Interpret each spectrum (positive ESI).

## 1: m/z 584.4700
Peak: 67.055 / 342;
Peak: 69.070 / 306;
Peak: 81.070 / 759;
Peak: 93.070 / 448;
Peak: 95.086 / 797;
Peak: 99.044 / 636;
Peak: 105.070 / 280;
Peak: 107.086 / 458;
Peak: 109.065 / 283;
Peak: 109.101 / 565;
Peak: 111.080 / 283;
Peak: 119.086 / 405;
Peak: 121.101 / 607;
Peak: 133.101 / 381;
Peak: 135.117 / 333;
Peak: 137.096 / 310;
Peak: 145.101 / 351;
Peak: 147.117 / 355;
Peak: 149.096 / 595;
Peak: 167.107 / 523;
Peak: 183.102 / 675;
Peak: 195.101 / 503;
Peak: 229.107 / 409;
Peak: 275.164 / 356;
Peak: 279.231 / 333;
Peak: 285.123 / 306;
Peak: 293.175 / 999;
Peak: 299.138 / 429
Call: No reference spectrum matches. Ranked ion formulas (unconfirmed): C37H62NO4+, score 0.16. Fragments with one fitting formula: 147.117 C11H15+, 145.101 C11H13+, 119.086 C9H11+, 109.101 C8H13+, 107.086 C8H11+, 105.070 C8H9+, 95.086 C7H11+, 93.070 C7H9+, 81.070 C6H9+, 69.070 C5H9+, 67.055 C5H7+. Retention time: 6.1 min.

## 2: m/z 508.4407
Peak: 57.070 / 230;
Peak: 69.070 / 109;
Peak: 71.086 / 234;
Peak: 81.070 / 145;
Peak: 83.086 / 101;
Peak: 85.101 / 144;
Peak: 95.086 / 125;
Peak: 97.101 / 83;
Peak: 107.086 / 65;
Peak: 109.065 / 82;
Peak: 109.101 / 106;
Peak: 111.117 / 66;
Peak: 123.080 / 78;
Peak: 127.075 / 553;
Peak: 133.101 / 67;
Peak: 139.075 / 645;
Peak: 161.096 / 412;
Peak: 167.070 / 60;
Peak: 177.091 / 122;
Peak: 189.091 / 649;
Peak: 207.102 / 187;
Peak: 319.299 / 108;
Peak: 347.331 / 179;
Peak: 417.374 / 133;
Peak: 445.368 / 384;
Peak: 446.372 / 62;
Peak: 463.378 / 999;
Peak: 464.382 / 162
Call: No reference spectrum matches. No formula scored well. Fragments with one fitting formula: 111.117 C8H15+, 109.101 C8H13+, 107.086 C8H11+, 97.101 C7H13+, 95.086 C7H11+, 85.101 C6H13+, 83.086 C6H11+, 81.070 C6H9+, 71.086 C5H11+, 69.070 C5H9+, 57.070 C4H9+. Retention time: 6.1 min.

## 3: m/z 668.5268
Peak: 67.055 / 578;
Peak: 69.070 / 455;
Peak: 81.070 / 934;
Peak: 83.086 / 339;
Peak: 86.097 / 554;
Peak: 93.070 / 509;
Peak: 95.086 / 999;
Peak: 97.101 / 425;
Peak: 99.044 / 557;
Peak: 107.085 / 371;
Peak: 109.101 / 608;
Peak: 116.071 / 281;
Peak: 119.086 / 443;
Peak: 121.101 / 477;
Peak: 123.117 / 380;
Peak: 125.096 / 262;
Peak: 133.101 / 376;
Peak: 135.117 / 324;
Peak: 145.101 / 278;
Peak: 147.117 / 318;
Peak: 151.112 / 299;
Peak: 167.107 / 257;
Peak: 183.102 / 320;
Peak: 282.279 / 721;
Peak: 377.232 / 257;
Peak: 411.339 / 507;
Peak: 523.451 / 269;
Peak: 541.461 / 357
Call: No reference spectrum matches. Ranked ion formulas (unconfirmed): C42H70NO5+, score 0.30. Fragments with one fitting formula: 147.117 C11H15+, 145.101 C11H13+, 123.117 C9H15+, 119.086 C9H11+, 116.071 C5H10NO2+, 109.101 C8H13+, 107.085 C8H11+, 97.101 C7H13+, 95.086 C7H11+, 93.070 C7H9+, 86.097 C5H12N+, 83.086 C6H11+, 81.070 C6H9+, 69.070 C5H9+, 67.055 C5H7+. Commonly read as 86.097 (leucine or isoleucine immonium), though other structures fit. Retention time: 6.1 min.

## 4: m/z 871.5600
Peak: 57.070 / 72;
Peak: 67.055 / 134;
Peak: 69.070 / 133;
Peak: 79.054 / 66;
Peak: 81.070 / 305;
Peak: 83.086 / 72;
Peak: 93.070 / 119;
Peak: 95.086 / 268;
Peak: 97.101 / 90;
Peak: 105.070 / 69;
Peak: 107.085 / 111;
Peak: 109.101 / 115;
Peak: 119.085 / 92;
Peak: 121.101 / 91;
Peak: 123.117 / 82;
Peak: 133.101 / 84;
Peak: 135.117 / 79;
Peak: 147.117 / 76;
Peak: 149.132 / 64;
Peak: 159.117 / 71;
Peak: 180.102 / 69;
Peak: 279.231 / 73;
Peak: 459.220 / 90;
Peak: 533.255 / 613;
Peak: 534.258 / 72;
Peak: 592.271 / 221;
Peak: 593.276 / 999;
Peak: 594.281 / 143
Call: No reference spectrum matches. No formula scored well. Fragments with one fitting formula: 159.117 C12H15+, 149.132 C11H17+, 147.117 C11H15+, 123.117 C9H15+, 119.085 C9H11+, 109.101 C8H13+, 107.085 C8H11+, 105.070 C8H9+, 97.101 C7H13+, 95.086 C7H11+, 93.070 C7H9+, 83.086 C6H11+, 81.070 C6H9+, 79.054 C6H7+, 69.070 C5H9+, 67.055 C5H7+, 57.070 C4H9+. Retention time: 6.1 min.

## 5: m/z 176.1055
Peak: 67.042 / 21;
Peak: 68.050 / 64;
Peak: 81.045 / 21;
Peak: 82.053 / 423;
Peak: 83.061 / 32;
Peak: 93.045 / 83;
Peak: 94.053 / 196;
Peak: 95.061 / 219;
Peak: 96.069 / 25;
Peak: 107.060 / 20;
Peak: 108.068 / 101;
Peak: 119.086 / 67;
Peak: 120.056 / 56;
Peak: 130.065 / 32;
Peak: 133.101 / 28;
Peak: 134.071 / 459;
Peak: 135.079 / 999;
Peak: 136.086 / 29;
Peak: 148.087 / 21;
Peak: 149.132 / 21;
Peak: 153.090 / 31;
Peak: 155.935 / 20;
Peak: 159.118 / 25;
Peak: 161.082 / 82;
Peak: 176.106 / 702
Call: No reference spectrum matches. No formula scored well. Fragments with one fitting formula: 119.086 C9H11+, 68.050 C4H6N+. Retention time: 6.1 min.

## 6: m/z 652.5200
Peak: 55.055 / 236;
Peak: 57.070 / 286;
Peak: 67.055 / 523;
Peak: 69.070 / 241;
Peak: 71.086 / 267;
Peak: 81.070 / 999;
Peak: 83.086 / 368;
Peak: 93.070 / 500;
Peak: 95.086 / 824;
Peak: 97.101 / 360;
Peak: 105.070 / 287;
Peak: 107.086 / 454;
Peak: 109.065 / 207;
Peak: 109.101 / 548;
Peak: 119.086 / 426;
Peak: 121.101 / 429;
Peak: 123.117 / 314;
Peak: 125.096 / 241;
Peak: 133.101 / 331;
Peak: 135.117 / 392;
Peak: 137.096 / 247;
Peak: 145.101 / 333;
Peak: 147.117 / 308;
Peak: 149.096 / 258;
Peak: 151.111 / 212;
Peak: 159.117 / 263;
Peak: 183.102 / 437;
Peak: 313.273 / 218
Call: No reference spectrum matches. No formula scored well. Fragments with one fitting formula: 159.117 C12H15+, 147.117 C11H15+, 145.101 C11H13+, 123.117 C9H15+, 119.086 C9H11+, 109.101 C8H13+, 107.086 C8H11+, 105.070 C8H9+, 97.101 C7H13+, 95.086 C7H11+, 93.070 C7H9+, 83.086 C6H11+, 81.070 C6H9+, 71.086 C5H11+, 69.070 C5H9+, 67.055 C5H7+, 57.070 C4H9+, 55.055 C4H7+. Retention time: 6.2 min.

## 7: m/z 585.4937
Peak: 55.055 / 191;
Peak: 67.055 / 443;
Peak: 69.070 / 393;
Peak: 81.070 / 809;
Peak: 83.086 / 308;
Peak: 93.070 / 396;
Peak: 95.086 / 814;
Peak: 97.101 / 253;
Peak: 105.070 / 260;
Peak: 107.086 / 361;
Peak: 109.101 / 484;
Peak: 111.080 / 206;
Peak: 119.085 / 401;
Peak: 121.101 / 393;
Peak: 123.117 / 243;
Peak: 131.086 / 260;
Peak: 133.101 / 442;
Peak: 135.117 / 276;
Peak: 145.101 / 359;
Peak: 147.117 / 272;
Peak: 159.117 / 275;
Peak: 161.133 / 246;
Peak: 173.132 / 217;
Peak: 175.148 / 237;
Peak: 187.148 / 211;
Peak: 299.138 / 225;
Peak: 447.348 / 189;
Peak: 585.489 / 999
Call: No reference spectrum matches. Ranked ion formulas (unconfirmed): C32H65N4O5+, score 0.09. Fragments with one fitting formula: 173.132 C13H17+, 161.133 C12H17+, 159.117 C12H15+, 147.117 C11H15+, 145.101 C11H13+, 131.086 C10H11+, 123.117 C9H15+, 119.085 C9H11+, 109.101 C8H13+, 107.086 C8H11+, 105.070 C8H9+, 97.101 C7H13+, 95.086 C7H11+, 93.070 C7H9+, 83.086 C6H11+, 81.070 C6H9+, 69.070 C5H9+, 67.055 C5H7+, 55.055 C4H7+. Retention time: 6.2 min.

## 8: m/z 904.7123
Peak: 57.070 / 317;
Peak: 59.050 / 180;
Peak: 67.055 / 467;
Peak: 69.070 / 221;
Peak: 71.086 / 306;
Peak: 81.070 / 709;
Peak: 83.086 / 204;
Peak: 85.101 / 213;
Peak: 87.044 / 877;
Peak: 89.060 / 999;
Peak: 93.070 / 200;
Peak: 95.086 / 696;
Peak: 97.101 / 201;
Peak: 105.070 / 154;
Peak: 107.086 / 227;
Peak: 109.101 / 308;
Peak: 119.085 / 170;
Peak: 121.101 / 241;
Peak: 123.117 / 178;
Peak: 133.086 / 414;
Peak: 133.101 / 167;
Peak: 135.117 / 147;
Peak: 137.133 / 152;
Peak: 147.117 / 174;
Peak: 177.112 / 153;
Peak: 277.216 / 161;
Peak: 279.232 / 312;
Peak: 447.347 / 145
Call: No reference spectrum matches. No formula scored well. Fragments with one fitting formula: 147.117 C11H15+, 137.133 C10H17+, 123.117 C9H15+, 119.085 C9H11+, 109.101 C8H13+, 107.086 C8H11+, 105.070 C8H9+, 97.101 C7H13+, 95.086 C7H11+, 93.070 C7H9+, 89.060 C4H9O2+, 87.044 C4H7O2+, 85.101 C6H13+, 83.086 C6H11+, 81.070 C6H9+, 71.086 C5H11+, 69.070 C5H9+, 67.055 C5H7+, 59.050 C3H7O+, 57.070 C4H9+. Commonly read as 89.060 (polyethylene glycol unit), though other structures fit. Retention time: 6.2 min.

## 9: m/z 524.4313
Peak: 55.055 / 170 <C4H7+>;
Peak: 67.055 / 112 <C5H7+>;
Peak: 81.070 / 331 <C6H9+>;
Peak: 83.049 / 97 <C5H7O+>;
Peak: 83.086 / 135 <C6H11+>;
Peak: 85.065 / 295 <C5H9O+>;
Peak: 93.070 / 144 <C7H9+>;
Peak: 95.086 / 274 <C7H11+>;
Peak: 99.044 / 999 <C5H7O2+>;
Peak: 101.060 / 326 <C5H9O2+>;
Peak: 105.070 / 160 <C8H9+>;
Peak: 107.086 / 118 <C8H11+>;
Peak: 109.101 / 162 <C8H13+>;
Peak: 111.081 / 134 <C7H11O+>;
Peak: 113.060 / 271 <C6H9O2+>;
Peak: 119.086 / 244 <C9H11+>;
Peak: 129.055 / 192 <C6H9O3+>;
Peak: 133.101 / 484;
Peak: 137.096 / 121 <C9H13O+>;
Peak: 147.117 / 201 <C11H15+>;
Peak: 157.102 / 122 <C12H13+>;
Peak: 165.128 / 102 <C11H17O+>;
Peak: 175.112 / 517 <C12H15O+>;
Peak: 179.107 / 148 <C11H15O2+>;
Peak: 184.073 / 98;
Peak: 193.123 / 637 <C12H17O2+>;
Peak: 211.133 / 681 <C12H19O3+>;
Peak: 447.345 / 103 <C28H47O4+ (loss of C3H11NO)>
Call: Ion C31H58NO5+, likely [M+NH4]+ of C31H54O5; structure open. Confidence 0.81. Retention time: 6.2 min.

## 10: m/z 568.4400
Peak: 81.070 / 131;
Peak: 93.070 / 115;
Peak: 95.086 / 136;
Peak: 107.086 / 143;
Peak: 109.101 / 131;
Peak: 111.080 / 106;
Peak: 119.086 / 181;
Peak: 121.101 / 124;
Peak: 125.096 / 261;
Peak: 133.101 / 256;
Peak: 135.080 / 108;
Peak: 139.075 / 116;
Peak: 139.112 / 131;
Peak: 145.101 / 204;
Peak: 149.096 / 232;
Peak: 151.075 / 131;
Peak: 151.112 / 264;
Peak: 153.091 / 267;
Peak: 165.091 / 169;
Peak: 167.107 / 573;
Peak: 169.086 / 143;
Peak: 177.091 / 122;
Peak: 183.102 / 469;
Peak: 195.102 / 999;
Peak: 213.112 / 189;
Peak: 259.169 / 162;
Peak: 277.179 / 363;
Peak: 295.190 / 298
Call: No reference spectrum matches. Ranked ion formulas (unconfirmed): C29H62NO9+, score 0.34. Fragments with one fitting formula: 145.101 C11H13+, 119.086 C9H11+, 109.101 C8H13+, 107.086 C8H11+, 95.086 C7H11+, 93.070 C7H9+, 81.070 C6H9+. Retention time: 6.2 min.

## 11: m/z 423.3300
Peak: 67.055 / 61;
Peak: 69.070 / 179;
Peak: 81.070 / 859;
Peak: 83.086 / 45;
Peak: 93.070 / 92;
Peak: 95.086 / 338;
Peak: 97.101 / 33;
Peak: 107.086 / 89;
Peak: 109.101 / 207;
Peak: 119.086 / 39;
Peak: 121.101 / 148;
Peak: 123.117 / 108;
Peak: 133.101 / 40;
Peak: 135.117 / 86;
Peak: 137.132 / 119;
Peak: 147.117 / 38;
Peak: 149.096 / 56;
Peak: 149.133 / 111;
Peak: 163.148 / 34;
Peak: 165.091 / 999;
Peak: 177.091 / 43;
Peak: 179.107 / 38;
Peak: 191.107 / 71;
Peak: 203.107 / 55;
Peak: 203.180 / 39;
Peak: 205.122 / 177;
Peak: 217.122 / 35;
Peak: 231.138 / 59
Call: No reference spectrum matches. Ranked ion formulas (unconfirmed): C22H47O7+, score 0.44. Fragments with one fitting formula: 149.133 C11H17+, 137.132 C10H17+, 123.117 C9H15+, 109.101 C8H13+, 107.086 C8H11+, 95.086 C7H11+, 93.070 C7H9+, 81.070 C6H9+, 69.070 C5H9+, 67.055 C5H7+. Retention time: 6.2 min.

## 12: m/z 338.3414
Peak: 55.055 / 190 <C4H7+>;
Peak: 57.070 / 440 <C4H9+>;
Peak: 67.055 / 131 <C5H7+>;
Peak: 69.070 / 531 <C5H9+>;
Peak: 71.086 / 320 <C5H11+>;
Peak: 81.070 / 358 <C6H9+>;
Peak: 83.086 / 637 <C6H11+>;
Peak: 85.101 / 174 <C6H13+>;
Peak: 93.070 / 127 <C7H9+>;
Peak: 95.086 / 418 <C7H11+>;
Peak: 97.065 / 161 <C6H9O+>;
Peak: 97.101 / 663 <C7H13+>;
Peak: 100.076 / 206 <C5H10NO+>;
Peak: 107.086 / 158 <C8H11+>;
Peak: 109.101 / 295 <C8H13+>;
Peak: 111.080 / 185 <C7H11O+>;
Peak: 111.117 / 324 <C8H15+>;
Peak: 114.091 / 221 <C6H12NO+>;
Peak: 121.101 / 276;
Peak: 123.117 / 175 <C9H15+>;
Peak: 125.096 / 135 <C8H13O+>;
Peak: 128.107 / 136 <C7H14NO+>;
Peak: 135.117 / 312;
Peak: 149.133 / 228 <C11H17+ (loss of C11H27NO)>;
Peak: 163.148 / 146 <C12H19+ (loss of C10H25NO)>;
Peak: 303.304 / 324 <C22H39+ (loss of H2O + NH3)>;
Peak: 321.315 / 413 <C22H41O+ (loss of NH3)>;
Peak: 338.342 / 999 <C22H44NO+ (precursor)>
Call: Ion C22H44NO+, likely [M+H]+ of C22H43NO; structure open. Likely class: Fatty Acyls. Confidence 0.96. Retention time: 6.2 min.

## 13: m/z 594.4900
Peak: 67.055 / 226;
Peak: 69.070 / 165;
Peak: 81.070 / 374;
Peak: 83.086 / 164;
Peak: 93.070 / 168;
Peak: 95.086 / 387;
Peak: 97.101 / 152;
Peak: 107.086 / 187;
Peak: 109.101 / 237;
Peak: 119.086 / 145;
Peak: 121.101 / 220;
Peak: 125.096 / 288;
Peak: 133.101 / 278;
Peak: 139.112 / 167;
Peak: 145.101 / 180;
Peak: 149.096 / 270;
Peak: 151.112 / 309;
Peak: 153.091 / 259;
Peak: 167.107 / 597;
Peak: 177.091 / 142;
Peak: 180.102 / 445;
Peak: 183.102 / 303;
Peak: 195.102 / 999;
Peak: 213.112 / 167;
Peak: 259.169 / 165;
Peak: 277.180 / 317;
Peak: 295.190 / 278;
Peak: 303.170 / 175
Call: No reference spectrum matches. Ranked ion formulas (unconfirmed): C39H64NO3+, score 0.21. Fragments with one fitting formula: 145.101 C11H13+, 119.086 C9H11+, 109.101 C8H13+, 107.086 C8H11+, 97.101 C7H13+, 95.086 C7H11+, 93.070 C7H9+, 83.086 C6H11+, 81.070 C6H9+, 69.070 C5H9+, 67.055 C5H7+. Retention time: 6.2 min.

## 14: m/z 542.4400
Peak: 55.055 / 143 <C4H7+>;
Peak: 57.070 / 140 <C4H9+>;
Peak: 67.055 / 143 <C5H7+>;
Peak: 69.070 / 142 <C5H9+>;
Peak: 71.086 / 136 <C5H11+>;
Peak: 81.070 / 848 <C6H9+>;
Peak: 83.086 / 153 <C6H11+>;
Peak: 93.070 / 162 <C7H9+>;
Peak: 95.086 / 309 <C7H11+>;
Peak: 99.044 / 126 <C5H7O2+>;
Peak: 101.060 / 298 <C5H9O2+>;
Peak: 107.086 / 202 <C8H11+>;
Peak: 109.065 / 202 <C7H9O+>;
Peak: 109.101 / 203 <C8H13+>;
Peak: 111.080 / 250 <C7H11O+>;
Peak: 119.086 / 137 <C9H11+>;
Peak: 121.101 / 155;
Peak: 123.117 / 146 <C9H15+>;
Peak: 127.075 / 204 <C7H11O2+>;
Peak: 129.054 / 204 <C6H9O3+>;
Peak: 133.101 / 126;
Peak: 145.101 / 175 <C11H13+>;
Peak: 149.096 / 231 <C10H13O+>;
Peak: 163.112 / 231 <C11H15O+>;
Peak: 167.107 / 642 <C10H15O2+>;
Peak: 191.107 / 326 <C12H15O2+>;
Peak: 209.117 / 999 <C12H17O3+>;
Peak: 227.127 / 205 <C12H19O4+>
Call: Ion C31H60NO6+, likely [M+NH4]+ of C31H56O6; structure open. A better scan would help confirm this. Confidence 0.76. Retention time: 6.2 min.

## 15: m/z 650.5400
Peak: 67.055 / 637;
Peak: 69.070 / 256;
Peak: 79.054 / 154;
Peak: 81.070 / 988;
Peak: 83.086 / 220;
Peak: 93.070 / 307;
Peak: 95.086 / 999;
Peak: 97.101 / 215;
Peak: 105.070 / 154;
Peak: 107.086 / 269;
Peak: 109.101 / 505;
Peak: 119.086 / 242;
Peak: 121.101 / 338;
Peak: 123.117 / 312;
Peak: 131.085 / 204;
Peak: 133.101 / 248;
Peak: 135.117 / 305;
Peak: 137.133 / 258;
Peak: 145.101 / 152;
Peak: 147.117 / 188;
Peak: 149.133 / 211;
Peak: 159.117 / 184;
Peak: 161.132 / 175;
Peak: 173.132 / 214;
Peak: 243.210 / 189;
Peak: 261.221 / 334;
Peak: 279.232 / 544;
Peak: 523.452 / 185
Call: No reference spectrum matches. No formula scored well. Fragments with one fitting formula: 173.132 C13H17+, 161.132 C12H17+, 159.117 C12H15+, 149.133 C11H17+, 147.117 C11H15+, 145.101 C11H13+, 137.133 C10H17+, 131.085 C10H11+, 123.117 C9H15+, 119.086 C9H11+, 109.101 C8H13+, 107.086 C8H11+, 105.070 C8H9+, 97.101 C7H13+, 95.086 C7H11+, 93.070 C7H9+, 83.086 C6H11+, 81.070 C6H9+, 79.054 C6H7+, 69.070 C5H9+, 67.055 C5H7+. Retention time: 6.2 min.

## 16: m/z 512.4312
Peak: 55.055 / 212 <C4H7+>;
Peak: 57.070 / 144 <C4H9+>;
Peak: 73.029 / 169 <C3H5O2+>;
Peak: 81.070 / 265 <C6H9+>;
Peak: 83.049 / 157 <C5H7O+>;
Peak: 83.086 / 211 <C6H11+>;
Peak: 85.065 / 395 <C5H9O+>;
Peak: 89.060 / 149;
Peak: 93.070 / 178 <C7H9+>;
Peak: 95.086 / 282 <C7H11+>;
Peak: 99.044 / 999 <C5H7O2+>;
Peak: 101.060 / 438 <C5H9O2+>;
Peak: 105.070 / 188 <C8H9+>;
Peak: 109.101 / 139 <C8H13+>;
Peak: 111.080 / 202 <C7H11O+>;
Peak: 113.060 / 452 <C6H9O2+>;
Peak: 127.075 / 293 <C7H11O2+>;
Peak: 129.055 / 167 <C6H9O3+>;
Peak: 133.101 / 605;
Peak: 147.117 / 368 <C11H15+>;
Peak: 151.112 / 452 <C10H15O+>;
Peak: 157.101 / 247 <C12H13+>;
Peak: 165.128 / 239 <C11H17O+>;
Peak: 175.112 / 582 <C12H15O+>;
Peak: 193.122 / 887 <C12H17O2+>;
Peak: 211.133 / 776 <C12H19O3+>;
Peak: 221.154 / 164 <C14H21O2+>;
Peak: 239.164 / 296 <C14H23O3+>
Call: Ion C30H58NO5+, likely [M+NH4]+ of C30H54O5; structure open. Confidence 0.75. Retention time: 6.2 min.

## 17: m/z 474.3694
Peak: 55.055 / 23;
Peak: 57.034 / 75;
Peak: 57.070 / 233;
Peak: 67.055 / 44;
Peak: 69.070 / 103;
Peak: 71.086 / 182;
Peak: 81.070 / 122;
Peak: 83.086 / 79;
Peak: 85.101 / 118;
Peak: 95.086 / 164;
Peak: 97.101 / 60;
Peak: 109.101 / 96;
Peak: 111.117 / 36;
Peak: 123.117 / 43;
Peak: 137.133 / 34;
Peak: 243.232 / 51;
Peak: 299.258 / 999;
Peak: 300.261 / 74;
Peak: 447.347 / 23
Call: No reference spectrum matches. Ranked ion formulas (unconfirmed): C28H48N3O3+, score 0.34. Fragments with one fitting formula: 109.101 C8H13+, 97.101 C7H13+, 95.086 C7H11+, 85.101 C6H13+, 83.086 C6H11+, 81.070 C6H9+, 71.086 C5H11+, 69.070 C5H9+, 57.070 C4H9+, 57.034 C3H5O+. Retention time: 6.2 min.

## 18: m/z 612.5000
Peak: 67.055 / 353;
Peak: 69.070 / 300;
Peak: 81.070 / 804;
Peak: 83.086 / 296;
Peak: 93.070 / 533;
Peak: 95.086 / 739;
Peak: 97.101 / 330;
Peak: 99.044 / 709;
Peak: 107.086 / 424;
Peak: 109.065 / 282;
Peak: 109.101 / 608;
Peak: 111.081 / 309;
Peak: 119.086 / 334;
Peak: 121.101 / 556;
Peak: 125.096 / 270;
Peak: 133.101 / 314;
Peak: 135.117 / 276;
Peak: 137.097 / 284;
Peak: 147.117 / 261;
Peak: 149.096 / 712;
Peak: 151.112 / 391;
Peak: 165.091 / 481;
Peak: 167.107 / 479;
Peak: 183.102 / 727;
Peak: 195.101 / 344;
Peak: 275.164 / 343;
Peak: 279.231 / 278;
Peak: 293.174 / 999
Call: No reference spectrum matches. Ranked ion formulas (unconfirmed): C39H66NO4+, score 0.43. Fragments with one fitting formula: 147.117 C11H15+, 137.097 C9H13O+, 119.086 C9H11+, 109.101 C8H13+, 107.086 C8H11+, 97.101 C7H13+, 95.086 C7H11+, 93.070 C7H9+, 83.086 C6H11+, 81.070 C6H9+, 69.070 C5H9+, 67.055 C5H7+. Retention time: 6.2 min.

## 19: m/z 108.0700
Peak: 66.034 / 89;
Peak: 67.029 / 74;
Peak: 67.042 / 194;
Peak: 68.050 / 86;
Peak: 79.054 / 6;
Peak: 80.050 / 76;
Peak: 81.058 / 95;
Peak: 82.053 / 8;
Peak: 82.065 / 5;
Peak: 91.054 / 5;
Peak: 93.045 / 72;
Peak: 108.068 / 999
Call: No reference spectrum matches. No formula scored well. Fragments with one fitting formula: 93.045 C5H5N2+, 80.050 C5H6N+, 68.050 C4H6N+, 67.029 C3H3N2+, 66.034 C4H4N+. Retention time: 6.2 min.

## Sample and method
Source: Homo sapiens
Mass spectrometer: Q Exactive
Preparation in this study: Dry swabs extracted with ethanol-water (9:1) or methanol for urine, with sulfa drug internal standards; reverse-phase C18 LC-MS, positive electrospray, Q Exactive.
Extract: ethanol-water (9:1)
Material: feces
Method: C18 positive ESI, Q Exactive
Clinical group: healthy
Study: Amerindians UrbanizationGradient
Tags: feces, urine, skin, urban
